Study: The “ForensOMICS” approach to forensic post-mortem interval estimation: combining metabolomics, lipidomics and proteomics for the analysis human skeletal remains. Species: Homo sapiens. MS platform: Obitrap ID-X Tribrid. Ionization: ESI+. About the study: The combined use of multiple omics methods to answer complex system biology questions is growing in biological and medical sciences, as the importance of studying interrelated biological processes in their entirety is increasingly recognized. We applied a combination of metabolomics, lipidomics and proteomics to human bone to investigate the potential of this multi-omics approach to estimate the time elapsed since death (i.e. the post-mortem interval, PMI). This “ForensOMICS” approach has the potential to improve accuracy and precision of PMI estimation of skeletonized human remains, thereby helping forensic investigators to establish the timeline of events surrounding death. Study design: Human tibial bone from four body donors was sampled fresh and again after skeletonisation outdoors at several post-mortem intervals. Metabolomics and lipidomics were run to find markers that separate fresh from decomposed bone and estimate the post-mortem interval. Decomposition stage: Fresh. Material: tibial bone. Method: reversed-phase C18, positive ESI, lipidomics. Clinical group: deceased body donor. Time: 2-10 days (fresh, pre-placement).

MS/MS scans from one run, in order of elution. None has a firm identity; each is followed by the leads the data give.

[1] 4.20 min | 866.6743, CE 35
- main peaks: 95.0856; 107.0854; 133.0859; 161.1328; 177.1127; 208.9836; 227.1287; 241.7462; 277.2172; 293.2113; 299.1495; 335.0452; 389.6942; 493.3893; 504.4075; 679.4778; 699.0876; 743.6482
Fragments with one fitting formula: 161.1328 C12H17+, 107.0854 C8H11+, 95.0856 C7H11+. Formula: undetermined. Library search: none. The spectrum may be mixed.

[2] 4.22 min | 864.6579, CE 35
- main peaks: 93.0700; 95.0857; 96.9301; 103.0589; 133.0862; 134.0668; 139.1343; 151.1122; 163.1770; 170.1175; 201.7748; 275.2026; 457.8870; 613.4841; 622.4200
Fragments with one fitting formula: 170.1175 C9H16NO2+, 151.1122 C10H15O+, 95.0857 C7H11+, 93.0700 C7H9+. Formula: undetermined. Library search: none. The spectrum may be mixed.

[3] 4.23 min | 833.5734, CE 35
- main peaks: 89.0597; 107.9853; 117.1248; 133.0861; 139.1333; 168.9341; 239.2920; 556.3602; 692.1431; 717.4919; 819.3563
Fragments with one fitting formula: 89.0597 C4H9O2+. Formula: undetermined. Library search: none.

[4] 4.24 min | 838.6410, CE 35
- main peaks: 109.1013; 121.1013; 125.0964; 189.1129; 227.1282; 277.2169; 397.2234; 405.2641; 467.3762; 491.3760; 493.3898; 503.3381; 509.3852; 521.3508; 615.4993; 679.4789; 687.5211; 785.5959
Fragments with one fitting formula: 125.0964 C8H13O+, 121.1013 C9H13+, 109.1013 C8H13+. Formula: undetermined. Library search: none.

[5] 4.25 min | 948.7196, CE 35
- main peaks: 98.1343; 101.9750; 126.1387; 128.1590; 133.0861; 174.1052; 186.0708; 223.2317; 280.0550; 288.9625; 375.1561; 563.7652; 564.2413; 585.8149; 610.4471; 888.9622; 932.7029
Ion formula probably C48H102NO16+. This scan alone may not settle the call.

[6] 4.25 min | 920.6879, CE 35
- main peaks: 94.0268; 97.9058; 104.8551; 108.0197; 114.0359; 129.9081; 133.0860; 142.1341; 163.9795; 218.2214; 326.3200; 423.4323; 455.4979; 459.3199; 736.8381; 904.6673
Fragments with one fitting formula: 142.1341 C7H16N3+. Formula: undetermined. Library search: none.

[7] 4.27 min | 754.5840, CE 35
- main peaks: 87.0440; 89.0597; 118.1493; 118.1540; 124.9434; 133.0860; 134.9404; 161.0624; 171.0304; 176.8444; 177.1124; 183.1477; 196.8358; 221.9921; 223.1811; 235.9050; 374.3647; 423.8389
Fragments with one fitting formula: 89.0597 C4H9O2+, 87.0440 C4H7O2+. Formula: undetermined. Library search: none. The spectrum may be mixed.

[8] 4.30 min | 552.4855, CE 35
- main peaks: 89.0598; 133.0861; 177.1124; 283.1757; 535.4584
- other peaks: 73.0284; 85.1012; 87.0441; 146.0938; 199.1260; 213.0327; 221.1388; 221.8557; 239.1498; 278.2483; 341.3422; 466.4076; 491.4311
[M+NH4]+ of C30H62O7; a weak lead is CCCCCCCCCCCCCCCCCCOCCOCCOCCOCCOCCOCCO or something close to it. Likely class: Organooxygen compounds.
Candidates for C30H62O7 [M+NH4]+, with the chance of each: CCCCCCCCCCCCCCCCCCOCCOCCOCCOCCOCCOCCO: 0.69 | none of these: 0.31
Peaks: 73.0284 C3H5O2+ | 85.1012 C6H13+ | 87.0441 C4H7O2+ | 278.2483 C18H32NO+ | 283.1757 C12H27O7+ | 491.4311 C28H59O6+ loss of C2H7NO | 535.4584 C30H63O7+ loss of NH3
